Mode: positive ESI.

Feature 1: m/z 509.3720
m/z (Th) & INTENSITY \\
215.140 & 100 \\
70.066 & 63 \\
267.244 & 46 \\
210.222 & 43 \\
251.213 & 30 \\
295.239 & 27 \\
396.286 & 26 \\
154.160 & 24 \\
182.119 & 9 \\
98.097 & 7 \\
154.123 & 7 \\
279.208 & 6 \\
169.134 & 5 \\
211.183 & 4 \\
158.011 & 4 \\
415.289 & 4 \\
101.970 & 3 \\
Fragments with one fitting formula: 154.160 C10H20N+, 154.123 C9H16NO+, 98.097 C6H12N+, 70.066 C4H8N+. Tentative formulas, best first: C27H49N4O5+ 0.12. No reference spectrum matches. Eluted at 8.3 min.

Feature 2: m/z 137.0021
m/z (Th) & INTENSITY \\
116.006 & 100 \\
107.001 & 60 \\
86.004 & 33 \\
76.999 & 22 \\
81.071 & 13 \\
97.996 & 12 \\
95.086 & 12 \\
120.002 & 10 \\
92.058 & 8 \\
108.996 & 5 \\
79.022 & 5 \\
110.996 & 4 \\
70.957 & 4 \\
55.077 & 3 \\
Formula: undetermined. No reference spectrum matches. Eluted at 8.4 min.

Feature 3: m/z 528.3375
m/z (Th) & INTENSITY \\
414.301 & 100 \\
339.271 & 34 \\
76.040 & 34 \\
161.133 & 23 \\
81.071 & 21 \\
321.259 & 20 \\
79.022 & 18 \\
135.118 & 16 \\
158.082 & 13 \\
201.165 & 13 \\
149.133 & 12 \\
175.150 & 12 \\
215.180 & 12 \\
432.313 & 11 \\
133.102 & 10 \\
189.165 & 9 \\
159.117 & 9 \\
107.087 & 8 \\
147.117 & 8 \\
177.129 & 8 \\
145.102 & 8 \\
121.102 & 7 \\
Fragments with one fitting formula: 161.133 C12H17+, 159.117 C12H15+, 158.082 C7H12NO3+, 149.133 C11H17+, 147.117 C11H15+, 145.102 C11H13+, 135.118 C10H15+, 133.102 C10H13+, 121.102 C9H13+, 81.071 C6H9+, 76.040 C2H6NO2+. Formula: undetermined. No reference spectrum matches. Eluted at 8.7 min.

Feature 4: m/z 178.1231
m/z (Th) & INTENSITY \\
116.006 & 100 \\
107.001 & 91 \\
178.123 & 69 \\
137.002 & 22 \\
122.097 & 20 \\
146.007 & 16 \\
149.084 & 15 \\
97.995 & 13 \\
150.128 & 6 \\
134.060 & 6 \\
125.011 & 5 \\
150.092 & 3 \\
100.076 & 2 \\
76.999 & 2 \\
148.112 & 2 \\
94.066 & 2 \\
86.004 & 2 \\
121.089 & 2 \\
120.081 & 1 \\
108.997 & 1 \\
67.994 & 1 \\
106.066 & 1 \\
Composition C11H16NO+; not identified further. Much of the strong signal is not assigned to this ion. Eluted at 8.8 min.

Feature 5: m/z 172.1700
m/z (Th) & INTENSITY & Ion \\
172.170 & 100 & precursor \\
88.077 & 22 & C4H10NO+ (piece *CCCC(N)=O) \\
102.092 & 11 & C5H12NO+ (piece *CCCCC(N)=O) \\
74.061 & 5 & C3H8NO+ (C7H14 lost) \\
57.071 & 5 & C4H9+ (piece *CCCC) \\
109.102 & 5 & C8H13+ (C2H9NO lost) \\
130.967 & 4 &  \\
116.108 & 3 & C6H14NO+ (piece *CCCCCC(N)=O) \\
67.055 & 3 & C5H7+ \\
71.087 & 2 & C5H11+ (piece *CCCCC) \\
148.978 & 2 &  \\
69.071 & 2 & C5H9+ \\
81.071 & 1 & C6H9+ (C4H13NO lost) \\
91.887 & 1 &  \\
56.966 & 1 &  \\
72.081 & 1 & C4H10N+ \\
131.054 & 1 &  \\
95.086 & 1 & C7H11+ (C3H11NO lost) \\
149.013 & 1 &  \\
143.150 & 1 &  \\
100.077 & 1 & C5H10NO+ (piece *CCCCC(N)=O) \\
85.102 & 1 &  \\
Likely Decanamide, CCCCCCCCCC(N)=O (C10H21NO, [M+H]+). Likely class: Fatty Acyls. Eluted at 9.5 min.
Ranked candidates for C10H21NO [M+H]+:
71% Decanamide, CCCCCCCCCC(N)=O
29% something else

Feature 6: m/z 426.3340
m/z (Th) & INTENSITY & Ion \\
313.249 & 100 & C17H33N2O3+ \\
224.238 & 80 & C15H30N+ \\
168.175 & 35 & C11H22N+ \\
281.260 & 22 & C17H33N2O+ \\
309.253 & 22 &  \\
267.244 & 16 & C16H31N2O+ \\
426.335 & 14 & precursor \\
156.175 & 14 & C10H22N+ \\
86.097 & 10 & C5H12N+ \\
98.097 & 8 & C6H12N+ \\
72.082 & 7 & C4H10N+ \\
70.066 & 5 & C4H8N+ \\
69.071 & 4 & C5H9+ \\
170.189 & 4 &  \\
Ion formula probably C23H44N3O4+. Eluted at 9.7 min.

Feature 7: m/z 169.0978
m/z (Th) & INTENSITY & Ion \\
169.098 & 100 & precursor \\
70.066 & 49 & C4H8N+ (C4H5NO2 lost) \\
98.061 & 15 & C5H8NO+ (C3H5NO lost) \\
141.103 & 8 & C7H13N2O+ (CO lost) \\
125.108 & 7 & C7H13N2+ (CO2 lost) \\
109.065 & 6 & C7H9O+ (CH4N2O lost) \\
124.112 & 6 &  \\
81.071 & 3 & C6H9+ (C2H4N2O2 lost) \\
126.128 & 3 &  \\
72.045 & 3 & C3H6NO+ (C5H7NO lost) \\
123.081 & 2 &  \\
140.131 & 2 &  \\
100.113 & 2 &  \\
96.082 & 2 & C6H10N+ (C2H3NO2 lost) \\
79.022 & 2 &  \\
111.044 & 2 &  \\
113.108 & 1 &  \\
159.007 & 1 &  \\
152.072 & 1 &  \\
141.139 & 1 &  \\
151.087 & 1 &  \\
127.076 & 1 &  \\
[M+H]+ of C8H12N2O2; best candidate, uncertain: Cyclo(-Ala-Pro), CC1N=C(O)C2CCCN2C1=O. Likely class: Carboxylic acids and derivatives. Eluted at 9.8 min.
Ranked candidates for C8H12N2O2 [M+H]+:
59% Cyclo(-Ala-Pro), CC1N=C(O)C2CCCN2C1=O
41% something else

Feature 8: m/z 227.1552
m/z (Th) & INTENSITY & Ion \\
227.156 & 100 & precursor \\
86.097 & 19 & C5H12N+ \\
139.087 & 10 &  \\
121.077 & 6 & C7H9N2+ \\
90.978 & 3 &  \\
86.061 & 3 &  \\
114.092 & 2 &  \\
182.155 & 2 &  \\
154.160 & 2 &  \\
199.181 & 2 &  \\
199.145 & 2 &  \\
70.066 & 2 & C4H8N+ \\
212.132 & 1 &  \\
209.092 & 1 &  \\
136.113 & 1 & C9H14N+ (C6H5N lost) \\
80.051 & 1 & C5H6N+ \\
114.056 & 1 &  \\
210.130 & 1 &  \\
211.125 & 1 & C14H15N2+ (CH4 lost) \\
181.135 & 1 &  \\
153.139 & 1 &  \\
110.072 & 1 &  \\
Ion formula probably C15H19N2+. This spectrum alone may not be enough to confirm it. Eluted at 9.9 min.

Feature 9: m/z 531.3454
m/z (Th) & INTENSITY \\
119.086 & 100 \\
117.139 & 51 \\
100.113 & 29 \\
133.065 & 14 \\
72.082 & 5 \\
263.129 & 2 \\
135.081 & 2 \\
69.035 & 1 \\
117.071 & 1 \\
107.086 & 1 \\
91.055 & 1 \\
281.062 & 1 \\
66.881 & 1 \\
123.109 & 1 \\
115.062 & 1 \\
Fragments with one fitting formula: 119.086 C9H11+, 117.139 C6H17N2+, 100.113 C6H14N+. Tentative formulas, best first: C30H47N2O6+ 0.30. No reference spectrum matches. Eluted at 10.4 min.

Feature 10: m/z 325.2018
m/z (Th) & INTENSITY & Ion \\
209.118 & 100 & C12H17O3+ \\
237.113 & 98 & C13H17O4+ (C5H12O lost) \\
269.139 & 20 & C14H21O5+ (C4H8 lost) \\
57.071 & 9 & C4H9+ \\
293.175 & 7 & C17H25O4+ (CH4O lost) \\
153.055 & 7 & C8H9O3+ \\
191.107 & 6 & C12H15O2+ \\
111.045 & 5 & C6H7O2+ \\
325.203 & 5 & precursor \\
181.050 & 4 & C9H9O4+ \\
115.040 & 4 &  \\
209.139 & 3 &  \\
219.102 & 3 &  \\
181.123 & 2 &  \\
251.128 & 2 &  \\
135.045 & 2 &  \\
149.097 & 2 &  \\
195.066 & 1 &  \\
163.112 & 1 &  \\
163.039 & 1 &  \\
77.880 & 1 &  \\
224.061 & 1 &  \\
Ion C18H29O5+, likely [M+H]+ of C18H28O5; structure open. Eluted at 10.8 min.

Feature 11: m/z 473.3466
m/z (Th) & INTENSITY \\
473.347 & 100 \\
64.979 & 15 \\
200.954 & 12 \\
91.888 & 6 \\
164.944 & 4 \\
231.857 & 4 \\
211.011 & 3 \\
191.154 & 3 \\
Ion formula probably C24H50NaO7+. This ion alone may not settle the call. Eluted at 11.4 min.

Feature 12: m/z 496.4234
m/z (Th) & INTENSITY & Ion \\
89.061 & 100 &  \\
283.176 & 81 & C12H27O7+ \\
133.087 & 59 &  \\
177.113 & 23 &  \\
408.190 & 8 &  \\
197.941 & 8 &  \\
465.740 & 7 &  \\
423.912 & 7 &  \\
409.123 & 7 &  \\
77.059 & 7 &  \\
157.823 & 6 &  \\
Ion C26H58NO7+, likely [M+NH4]+ of C26H54O7; structure open. Likely class: Organooxygen compounds. Eluted at 11.5 min.
Ranked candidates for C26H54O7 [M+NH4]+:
30% 3,6,9,12,15,18-Hexaoxadotriacontan-1-ol, CCCCCCCCCCCCCCOCCOCCOCCOCCOCCOCCO
7% CCCCCCCCCCCCC(C)OCCOCCOCCOCCOCCOCCO (in silico)
63% something else

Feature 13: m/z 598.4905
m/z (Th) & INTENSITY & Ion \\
89.060 & 100 &  \\
133.086 & 65 &  \\
371.228 & 30 & C16H35O9+ \\
64.978 & 17 &  \\
200.953 & 14 &  \\
177.114 & 10 &  \\
419.855 & 8 &  \\
322.951 & 8 &  \\
268.094 & 7 &  \\
324.164 & 7 &  \\
380.879 & 7 &  \\
Ion C31H68NO9+, likely [M+NH4]+ of C31H64O9; structure open. Eluted at 11.6 min.
Ranked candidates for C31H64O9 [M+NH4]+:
26% CCCCCCCCCCCCCCCOCCOCCOCCOCCOCCOCCOCCOCCO
5% CCCCCCCCCCCCCC(C)OCCOCCOCCOCCOCCOCCOCCOCCO (in silico)
4% CC(C)CCCC(C)CCCC(C)CCOCCOCCOCCOCCOCCOCCOCCOCCO
65% something else

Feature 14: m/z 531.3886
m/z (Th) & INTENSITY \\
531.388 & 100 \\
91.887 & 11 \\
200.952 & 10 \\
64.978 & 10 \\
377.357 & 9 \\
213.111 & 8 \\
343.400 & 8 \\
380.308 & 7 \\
Composition C27H56NaO8+; not identified further. This ion alone may not settle the call. Eluted at 11.7 min.

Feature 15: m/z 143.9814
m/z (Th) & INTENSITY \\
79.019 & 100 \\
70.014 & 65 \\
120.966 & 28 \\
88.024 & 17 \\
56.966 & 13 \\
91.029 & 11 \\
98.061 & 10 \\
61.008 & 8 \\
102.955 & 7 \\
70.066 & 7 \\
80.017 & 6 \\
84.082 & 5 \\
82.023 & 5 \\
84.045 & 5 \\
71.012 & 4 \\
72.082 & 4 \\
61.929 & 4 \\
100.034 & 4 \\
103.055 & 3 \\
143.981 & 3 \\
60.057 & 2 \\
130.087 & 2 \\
Formula: undetermined. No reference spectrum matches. Eluted at 14.1 min.

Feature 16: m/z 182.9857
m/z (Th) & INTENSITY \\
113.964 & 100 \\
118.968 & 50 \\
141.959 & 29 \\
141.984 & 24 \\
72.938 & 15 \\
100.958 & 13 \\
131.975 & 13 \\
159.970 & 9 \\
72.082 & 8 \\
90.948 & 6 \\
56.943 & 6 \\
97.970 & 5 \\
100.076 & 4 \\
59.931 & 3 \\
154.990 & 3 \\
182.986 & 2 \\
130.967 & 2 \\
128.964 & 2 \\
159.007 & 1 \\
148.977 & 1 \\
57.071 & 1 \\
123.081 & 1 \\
Reads as iron adduct ion (FeC5H7N2O2+). Eluted at 14.3 min.

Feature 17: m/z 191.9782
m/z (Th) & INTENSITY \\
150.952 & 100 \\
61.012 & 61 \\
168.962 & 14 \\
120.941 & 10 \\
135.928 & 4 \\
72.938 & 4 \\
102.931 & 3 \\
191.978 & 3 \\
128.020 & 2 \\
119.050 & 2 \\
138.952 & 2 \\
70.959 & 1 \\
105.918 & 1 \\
Reads as inorganic or metal-containing ion. Eluted at 14.4 min.

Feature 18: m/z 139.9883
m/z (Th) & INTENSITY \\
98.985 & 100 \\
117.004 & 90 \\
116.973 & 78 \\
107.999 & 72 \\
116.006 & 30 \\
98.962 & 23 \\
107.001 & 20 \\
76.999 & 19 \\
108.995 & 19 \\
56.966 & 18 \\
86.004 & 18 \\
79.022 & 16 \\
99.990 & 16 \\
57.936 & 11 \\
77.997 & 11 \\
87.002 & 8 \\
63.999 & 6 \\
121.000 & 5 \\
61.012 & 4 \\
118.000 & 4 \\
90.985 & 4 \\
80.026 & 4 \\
Reads as inorganic or metal-containing ion. This scan alone may not settle the call. Eluted at 14.7 min.

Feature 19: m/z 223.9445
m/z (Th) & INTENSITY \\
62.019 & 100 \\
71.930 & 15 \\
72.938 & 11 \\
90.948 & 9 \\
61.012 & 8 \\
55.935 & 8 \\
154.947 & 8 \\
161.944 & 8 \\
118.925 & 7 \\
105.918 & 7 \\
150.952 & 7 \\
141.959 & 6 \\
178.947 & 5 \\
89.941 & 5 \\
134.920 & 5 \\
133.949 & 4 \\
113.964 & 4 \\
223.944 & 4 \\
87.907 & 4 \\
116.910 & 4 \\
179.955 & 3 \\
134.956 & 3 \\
Reads as inorganic or metal-containing ion. Eluted at 15.0 min.

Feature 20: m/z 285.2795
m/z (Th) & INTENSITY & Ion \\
57.071 & 100 & C4H9+ \\
71.086 & 67 & C5H11+ \\
285.280 & 52 & precursor \\
89.061 & 41 &  \\
85.102 & 36 & C6H13+ \\
103.076 & 27 & C5H11O2+ \\
69.071 & 27 & C5H9+ \\
55.055 & 25 & C4H7+ \\
83.086 & 20 & C6H11+ \\
95.086 & 20 & C7H11+ \\
81.071 & 14 & C6H9+ \\
117.092 & 11 & C6H13O2+ \\
97.102 & 11 & C7H13+ \\
97.065 & 10 & C6H9O+ \\
109.102 & 9 & C8H13+ \\
121.102 & 7 & C9H13+ \\
135.117 & 7 & C10H15+ \\
83.050 & 7 & C5H7O+ \\
75.045 & 6 & C3H7O2+ \\
139.111 & 6 &  \\
67.055 & 6 & C5H7+ \\
107.086 & 6 & C8H11+ \\
Likely stearic acid, CCCCCCCCCCCCCCCCCC(=O)O or a close isomer (C18H36O2, [M+H]+). Likely class: Fatty Acyls. Eluted at 15.9 min.
Ranked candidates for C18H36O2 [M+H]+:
40% stearic acid, CCCCCCCCCCCCCCCCCC(=O)O
6% ethyl hexadecanoate, CCCCCCCCCCCCCCCC(=O)OCC
54% something else

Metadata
Organism: Akkermansia muciniphila
MS platform: Q Exactive
Study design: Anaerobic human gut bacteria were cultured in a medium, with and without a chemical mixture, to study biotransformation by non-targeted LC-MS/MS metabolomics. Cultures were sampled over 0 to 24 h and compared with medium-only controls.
Treatment: no chemical mixture (control)
Extract: methanol-water 1:1
Strain: ATCC BAA-835
Time: 6 h
Method: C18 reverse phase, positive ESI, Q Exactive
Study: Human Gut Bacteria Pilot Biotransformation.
